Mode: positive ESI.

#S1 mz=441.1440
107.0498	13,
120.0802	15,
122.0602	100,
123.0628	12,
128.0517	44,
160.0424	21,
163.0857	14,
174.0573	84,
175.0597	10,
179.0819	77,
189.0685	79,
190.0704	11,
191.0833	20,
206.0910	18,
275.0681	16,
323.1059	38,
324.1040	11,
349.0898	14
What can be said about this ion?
Likely formula C18H24N4O7S ([M+H]+, ion C18H25N4O7S+). (p = 0.90). It comes off at 0.5 min.
Annotated peaks: 349.0898: C15H15N3O7+• | 324.1040: C17H16N4OS+• | 323.1059: C15H19N2O4S+ (loss of C3H6N2O3) | 275.0681: C16H9N3O2+• | 189.0685: C7H13N2O2S+ | 179.0819: C9H11N2O2+ | 174.0573: C7H12NO2S+ | 163.0857: C9H11N2O+ | 160.0424: C6H10NO2S+ | 128.0517: C6H10NS+ | 122.0602: C7H8NO+ | 120.0802: C8H10N+ | 107.0498: C7H7O+

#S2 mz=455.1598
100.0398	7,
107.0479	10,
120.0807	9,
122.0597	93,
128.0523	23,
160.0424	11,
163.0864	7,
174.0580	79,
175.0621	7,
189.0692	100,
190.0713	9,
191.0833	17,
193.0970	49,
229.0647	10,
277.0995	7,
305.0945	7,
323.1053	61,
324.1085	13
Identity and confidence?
Likely formula C19H26N4O7S ([M+H]+, ion C19H27N4O7S+). (p = 0.82). It comes off at 0.6 min.
Structure candidates for C19H26N4O7S [M+H]+, most likely first: CC(N)C(=O)NC(C(=O)NC(C(=O)O)C1NC(C(=O)O)C(C)(C)S1)c1ccc(O)cc1 (in silico) 0.10 | not listed 0.90
Annotated peaks: 323.1053: C15H19N2O4S+ (loss of C4H8N2O3) | 305.0945: C15H17N2O3S+ (loss of C4H10N2O4) | 277.0995: C14H17N2O2S+ (loss of C5H10N2O5) | 193.0970: C10H13N2O2+ | 174.0580: C7H12NO2S+ | 163.0864: C9H11N2O+ | 160.0424: C6H10NO2S+ | 128.0523: C6H10NS+ | 122.0597: C7H8NO+ | 120.0807: C8H10N+ | 107.0479: C5H5N3+• | 100.0398: C4H6NO2+

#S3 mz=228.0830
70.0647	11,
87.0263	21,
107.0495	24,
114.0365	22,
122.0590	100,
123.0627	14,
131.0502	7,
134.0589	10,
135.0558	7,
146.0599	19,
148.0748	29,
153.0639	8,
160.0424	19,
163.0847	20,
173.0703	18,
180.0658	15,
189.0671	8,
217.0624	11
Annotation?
By mass alone: 70.0647 C4H8N+. Formula: undetermined. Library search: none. It comes off at 0.7 min.

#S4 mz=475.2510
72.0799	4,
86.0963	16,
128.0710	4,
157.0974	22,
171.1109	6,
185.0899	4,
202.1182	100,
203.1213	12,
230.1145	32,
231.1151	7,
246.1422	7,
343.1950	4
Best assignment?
Tentative composition C19H35N6O8+. (p = 0.54). It comes off at 1.7 min.
Annotated peaks: 202.1182: C8H16N3O3+ | 157.0974: C7H13N2O2+ | 86.0963: C5H12N+ | 72.0799: C4H10N+

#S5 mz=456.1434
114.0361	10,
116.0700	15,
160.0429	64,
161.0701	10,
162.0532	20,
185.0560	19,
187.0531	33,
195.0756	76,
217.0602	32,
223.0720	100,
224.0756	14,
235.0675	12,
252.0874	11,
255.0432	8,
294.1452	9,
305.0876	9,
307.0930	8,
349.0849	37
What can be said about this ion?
By mass alone: 116.0700 C5H10NO2+. Formula: undetermined. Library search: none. It comes off at 2.1 min.

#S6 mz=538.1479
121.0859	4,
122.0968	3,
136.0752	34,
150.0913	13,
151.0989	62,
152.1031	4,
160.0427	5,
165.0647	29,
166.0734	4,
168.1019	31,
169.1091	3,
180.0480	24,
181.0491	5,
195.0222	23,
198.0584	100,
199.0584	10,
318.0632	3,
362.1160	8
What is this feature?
Tentative composition C23H28N3O10S+. (p = 0.58). It comes off at 2.2 min.
Annotated peaks: 362.1160: C17H20N3O4S+ (loss of C6H8O6) | 198.0584: C9H12NO2S+ | 180.0480: C9H10NOS+ | 168.1019: C9H14NO2+ | 165.0647: C8H9N2O2+ | 160.0427: C6H10NO2S+ | 151.0989: C9H13NO+• | 150.0913: C9H12NO+ | 136.0752: C8H10NO+ | 121.0859: C5H13O3+

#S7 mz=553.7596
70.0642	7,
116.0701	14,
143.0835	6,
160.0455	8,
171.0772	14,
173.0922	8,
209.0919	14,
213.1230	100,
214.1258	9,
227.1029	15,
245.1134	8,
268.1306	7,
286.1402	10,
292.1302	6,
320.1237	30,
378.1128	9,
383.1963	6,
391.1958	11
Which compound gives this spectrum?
By mass alone: 173.0922 C7H13N2O3+, 116.0701 C5H10NO2+. Formula: undetermined. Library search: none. It comes off at 2.7 min.

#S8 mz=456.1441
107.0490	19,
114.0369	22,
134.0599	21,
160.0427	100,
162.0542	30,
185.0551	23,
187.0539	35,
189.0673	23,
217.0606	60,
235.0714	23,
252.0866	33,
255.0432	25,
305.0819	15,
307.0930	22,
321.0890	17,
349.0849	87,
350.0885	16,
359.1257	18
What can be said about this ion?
Tentative composition C19H26N3O8S+. (p = 0.65). It comes off at 2.7 min.
Annotated peaks: 359.1257: C15H23N2O6S+ (loss of C4H3NO2) | 349.0849: C16H17N2O5S+ (loss of C3H9NO3) | 321.0890: C15H17N2O4S+ (loss of C4H9NO4) | 307.0930: C14H15N2O6+ (loss of C5H11NO2S) | 305.0819: C14H15N3O3S+• | 255.0432: C10H11N2O4S+ | 252.0866: C12H14NO5+ | 235.0714: C11H11N2O4+ | 217.0606: C11H9N2O3+ | 185.0551: C7H9N2O4+ | 162.0542: C9H8NO2+ | 160.0427: C6H10NO2S+ | 134.0599: C8H8NO+ | 114.0369: C5H8NS+ | 107.0490: C7H7O+

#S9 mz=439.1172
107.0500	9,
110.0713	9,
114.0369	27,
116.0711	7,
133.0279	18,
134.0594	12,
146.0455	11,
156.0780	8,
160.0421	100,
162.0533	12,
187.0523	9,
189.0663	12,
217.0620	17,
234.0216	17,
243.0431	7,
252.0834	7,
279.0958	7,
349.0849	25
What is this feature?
Tentative composition C19H23N2O8S+. (p = 0.69). It comes off at 2.7 min.
Annotated peaks: 349.0849: C16H17N2O5S+ (loss of C3H6O3) | 252.0834: C16H14NS+ (loss of C3H9NO8) | 234.0216: C11H8NO3S+ | 189.0663: C10H9N2O2+ | 160.0421: C6H10NO2S+ | 146.0455: C5H8NO4+ | 134.0594: C8H8NO+ | 133.0279: C8H5O2+ | 116.0711: C5H10NO2+ | 114.0369: C5H8NS+ | 107.0500: C7H7O+

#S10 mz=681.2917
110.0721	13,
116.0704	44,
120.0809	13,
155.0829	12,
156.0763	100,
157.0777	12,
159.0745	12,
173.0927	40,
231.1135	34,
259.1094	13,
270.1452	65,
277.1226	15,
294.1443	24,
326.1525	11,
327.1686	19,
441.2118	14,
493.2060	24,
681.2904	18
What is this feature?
By mass alone: 156.0763 C6H10N3O2+, 120.0809 C8H10N+, 116.0704 C5H10NO2+. Formula: undetermined. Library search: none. It comes off at 2.9 min.

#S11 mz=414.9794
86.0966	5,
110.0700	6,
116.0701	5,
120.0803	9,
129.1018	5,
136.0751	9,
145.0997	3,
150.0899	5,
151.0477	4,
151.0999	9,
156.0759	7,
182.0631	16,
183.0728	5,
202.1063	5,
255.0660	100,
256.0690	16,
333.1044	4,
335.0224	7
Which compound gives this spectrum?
By mass alone: 136.0751 C8H10NO+, 120.0803 C8H10N+, 116.0701 C5H10NO2+. Formula: undetermined. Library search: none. It comes off at 2.9 min.

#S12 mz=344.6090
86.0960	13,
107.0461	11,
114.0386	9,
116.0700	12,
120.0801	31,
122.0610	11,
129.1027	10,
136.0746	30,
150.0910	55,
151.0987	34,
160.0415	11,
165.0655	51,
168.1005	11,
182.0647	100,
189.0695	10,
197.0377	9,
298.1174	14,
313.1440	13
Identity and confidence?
By mass alone: 120.0801 C8H10N+, 116.0700 C5H10NO2+, 86.0960 C5H12N+. Possible markers: 120.0801 (phenylalanine immonium). Formula: undetermined. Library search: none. It comes off at 3.0 min.

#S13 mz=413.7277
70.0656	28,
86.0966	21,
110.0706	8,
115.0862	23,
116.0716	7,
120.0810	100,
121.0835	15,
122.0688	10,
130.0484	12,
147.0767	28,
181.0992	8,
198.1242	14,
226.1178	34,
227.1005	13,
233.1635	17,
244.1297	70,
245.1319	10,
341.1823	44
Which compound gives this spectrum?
By mass alone: 147.0767 C5H11N2O3+, 120.0810 C8H10N+, 115.0862 C5H11N2O+, 110.0706 C5H8N3+, 86.0966 C5H12N+. Possible markers: 120.0810 (phenylalanine immonium), 86.0966 (leucine or isoleucine immonium). Formula: undetermined. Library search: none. It comes off at 3.1 min.

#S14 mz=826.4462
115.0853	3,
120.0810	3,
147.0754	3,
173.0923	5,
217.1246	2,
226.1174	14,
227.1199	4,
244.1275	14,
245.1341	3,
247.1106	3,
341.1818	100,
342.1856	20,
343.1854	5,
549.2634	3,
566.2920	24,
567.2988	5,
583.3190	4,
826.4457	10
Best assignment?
Tentative composition C40H60N9O10+. This ion alone may not settle the call. (p = 0.72). It comes off at 3.1 min.
Annotated peaks: 826.4457: C40H60N9O10+ (precursor) | 566.2920: C25H40N7O8+ | 244.1275: C8H16N6O3+• | 226.1174: C10H16N3O3+ | 173.0923: C7H13N2O3+

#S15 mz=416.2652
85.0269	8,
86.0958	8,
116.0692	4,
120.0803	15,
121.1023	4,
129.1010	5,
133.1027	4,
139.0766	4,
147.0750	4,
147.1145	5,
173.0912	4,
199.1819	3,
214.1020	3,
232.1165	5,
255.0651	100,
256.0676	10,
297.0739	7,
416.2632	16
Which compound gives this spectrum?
By mass alone: 120.0803 C8H10N+, 86.0958 C5H12N+. Possible markers: 120.0803 (phenylalanine immonium). Formula: undetermined. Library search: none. It comes off at 3.2 min.

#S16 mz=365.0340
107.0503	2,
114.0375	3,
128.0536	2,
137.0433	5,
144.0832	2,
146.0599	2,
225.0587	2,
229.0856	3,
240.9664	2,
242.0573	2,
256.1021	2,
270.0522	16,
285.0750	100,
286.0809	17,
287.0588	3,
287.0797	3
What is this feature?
Ranked ion formulas (unconfirmed): C16H15O6P2+ 0.19. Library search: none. It comes off at 3.5 min.

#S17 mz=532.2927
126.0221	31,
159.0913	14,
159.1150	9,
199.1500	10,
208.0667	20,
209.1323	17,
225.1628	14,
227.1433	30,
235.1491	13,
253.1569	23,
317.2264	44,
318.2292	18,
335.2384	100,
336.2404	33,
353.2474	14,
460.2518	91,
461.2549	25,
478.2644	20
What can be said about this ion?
Likely formula C26H45NO8S ([M+H]+, ion C26H46NO8S+). It comes off at 3.6 min.

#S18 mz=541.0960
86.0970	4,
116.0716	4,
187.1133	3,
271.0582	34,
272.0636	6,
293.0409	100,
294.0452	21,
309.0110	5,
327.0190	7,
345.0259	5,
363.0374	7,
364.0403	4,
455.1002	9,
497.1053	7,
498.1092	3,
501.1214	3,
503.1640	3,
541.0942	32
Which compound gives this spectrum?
Likely Malonylgenistin, O=C(O)CC(=O)OCC1OC(Oc2cc(O)c3c(=O)c(-c4ccc(O)cc4)coc3c2)C(O)C(O)C1O or a close isomer (C24H22O13, [M+Na]+). (p = 0.73). It comes off at 3.7 min.
Structure candidates for C24H22O13 [M+Na]+, most likely first: Malonylgenistin, O=C(O)CC(=O)OCC1OC(Oc2cc(O)c3c(=O)c(-c4ccc(O)cc4)coc3c2)C(O)C(O)C1O 0.23 | O=C(O)CC(=O)OCC1OC(Oc2cc(O)c3c(=O)cc(-c4ccc(O)cc4)oc3c2)C(O)C(O)C1O 0.16 | not listed 0.61
Annotated peaks: 541.0942: C24H22NaO13+ (precursor) | 497.1053: C23H22NaO11+ (loss of CO2) | 327.0190: C9H11O13+ | 293.0409: C15H10NaO5+ | 271.0582: C13H12NaO5+

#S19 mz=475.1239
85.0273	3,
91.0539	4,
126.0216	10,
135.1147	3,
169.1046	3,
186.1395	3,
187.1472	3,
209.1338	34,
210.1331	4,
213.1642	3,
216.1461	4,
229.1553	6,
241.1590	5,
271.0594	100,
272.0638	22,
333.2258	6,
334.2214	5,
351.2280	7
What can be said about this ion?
Tentative composition C23H23O11+. (p = 0.76). It comes off at 4.0 min.
Structure candidates, most likely first: Acetylgenistin, CC(=O)OCC1OC(Oc2cc(O)c3c(=O)c(-c4ccc(O)cc4)coc3c2)C(O)C(O)C1O as [M+H]+ 0.10 | Pelargonidin 3-(6''-acetylglucoside), CC(=O)OCC1OC(Oc2cc3c(O)cc(O)cc3[o+]c2-c2ccc(O)cc2)C(O)C(O)C1O as [M]+ 0.04 | not listed 0.86
Annotated peaks: 271.0594: C15H11O5+

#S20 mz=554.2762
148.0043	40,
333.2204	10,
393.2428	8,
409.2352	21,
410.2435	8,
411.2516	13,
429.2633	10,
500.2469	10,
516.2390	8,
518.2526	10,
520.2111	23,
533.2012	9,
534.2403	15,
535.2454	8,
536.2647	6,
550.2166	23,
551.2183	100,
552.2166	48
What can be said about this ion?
Likely formula C26H45NO8S ([M+Na]+, ion C26H45NNaO8S+). Some main peaks are unassigned, so the spectrum may be mixed. It comes off at 4.0 min.

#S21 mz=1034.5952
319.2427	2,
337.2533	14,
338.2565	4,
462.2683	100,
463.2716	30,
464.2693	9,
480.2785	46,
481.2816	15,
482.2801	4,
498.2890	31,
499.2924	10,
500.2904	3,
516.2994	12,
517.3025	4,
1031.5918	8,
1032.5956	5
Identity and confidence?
Likely formula C23H44N2O8S ([2M+NH4]+, ion C46H92N5O16S2+). This ion alone may not settle the call. (p = 0.79). It comes off at 4.3 min.
Annotated peaks: 337.2533: C19H35N3S+•

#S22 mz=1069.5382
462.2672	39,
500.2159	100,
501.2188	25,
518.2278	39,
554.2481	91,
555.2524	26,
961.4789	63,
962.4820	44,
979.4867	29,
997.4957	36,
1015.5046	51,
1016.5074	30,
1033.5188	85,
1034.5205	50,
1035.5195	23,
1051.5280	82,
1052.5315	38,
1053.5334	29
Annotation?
Neutral losses: H2O to 1051.5280, 3 H2O to 1015.5046. Formula: undetermined. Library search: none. It comes off at 4.4 min.

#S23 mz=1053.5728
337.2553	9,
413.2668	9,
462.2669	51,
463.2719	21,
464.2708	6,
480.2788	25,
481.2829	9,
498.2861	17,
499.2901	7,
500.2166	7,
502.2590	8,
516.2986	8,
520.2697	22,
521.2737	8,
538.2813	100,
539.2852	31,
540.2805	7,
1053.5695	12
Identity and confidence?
The ion is C52H90N2NaO14S2+. Some main peaks are unassigned, so the spectrum may be mixed. It comes off at 4.5 min.

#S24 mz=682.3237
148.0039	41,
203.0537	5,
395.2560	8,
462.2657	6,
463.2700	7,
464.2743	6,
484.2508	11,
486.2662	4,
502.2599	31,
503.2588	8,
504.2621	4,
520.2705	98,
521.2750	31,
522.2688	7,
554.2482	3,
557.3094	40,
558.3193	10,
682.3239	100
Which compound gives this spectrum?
Likely formula C32H53NO11S ([M+Na]+, ion C32H53NNaO11S+). (p = 0.89). It comes off at 4.5 min.
Structure candidates for C32H53NO11S [M+Na]+, most likely first: CC(CCC(=O)NCCS(=O)(=O)O)C1CCC2C3C(=O)CC4CC(OC5OC(CO)C(O)C(O)C5O)CCC4(C)C3CCC12C (in silico) 0.14 | CC(CCC(=O)NCCS(=O)(=O)O)C1CCC2C3C(OC4OC(CO)C(O)C(O)C4O)CC4CC(=O)CCC4(C)C3CCC12C (in silico) 0.04 | not listed 0.82
Annotated peaks: 682.3239: C32H53NNaO11S+ (precursor) | 520.2705: C26H43NNaO6S+ (loss of C6H10O5) | 502.2599: C26H41NNaO5S+ (loss of C6H12O6) | 486.2662: C22H41NNaO9+ (loss of C10H12O2S) | 484.2508: C22H39NNaO9+ (loss of C10H14O2S) | 395.2560: C24H36NaO3+ | 148.0039: C2H7NNaO3S+

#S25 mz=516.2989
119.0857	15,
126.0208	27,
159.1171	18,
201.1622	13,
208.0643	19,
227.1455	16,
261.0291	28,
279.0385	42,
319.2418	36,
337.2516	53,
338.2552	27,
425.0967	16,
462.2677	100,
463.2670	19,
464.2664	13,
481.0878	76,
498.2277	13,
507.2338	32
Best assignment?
Likely formula C26H45NO7S ([M+H]+, ion C26H46NO7S+). (p = 0.74). It comes off at 4.7 min.
Structure candidates for C26H45NO7S [M+H]+, most likely first: taurohyocholic acid, CC(CCC(=O)NCCS(=O)(=O)O)C1CCC2C3C(O)C(O)C4CC(O)CCC4(C)C3CCC12C 0.08 | CC(CCC(=O)NCCS(=O)(=O)O)C1CCC2C3(O)CCC4CC(O)CCC4(C)C3CC(O)C12C 0.06 | CC(CCC(=O)NCCS(=O)(=O)O)C1CCC2C3CC(O)C4CC(O)CCC4(C)C3CC(O)C12C 0.03 | not listed 0.83
Annotated peaks: 464.2664: C22H42NO7S+ (loss of C4H4) | 462.2677: C26H40NO4S+ (loss of 3 H2O) | 337.2516: C24H33O+ (loss of C2H13NO6S) | 319.2418: C24H31+ (loss of C2H15NO7S) | 261.0291: C9H11NO6S+• | 227.1455: C13H23OS+ | 208.0643: C7H14NO4S+ | 159.1171: C12H15+ | 126.0208: C2H8NO3S+ | 119.0857: C9H11+

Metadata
Organism or sample type: Acinonyx jubatus
Instrument: maXis
Preparation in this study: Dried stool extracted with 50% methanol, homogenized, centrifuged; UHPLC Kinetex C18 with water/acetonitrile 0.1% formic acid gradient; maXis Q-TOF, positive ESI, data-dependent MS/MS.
Treatment: Special Beef diet
Material: feces
Health: healthy
Study: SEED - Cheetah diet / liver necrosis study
Tags: cheetah, liver, diet, food, fecal
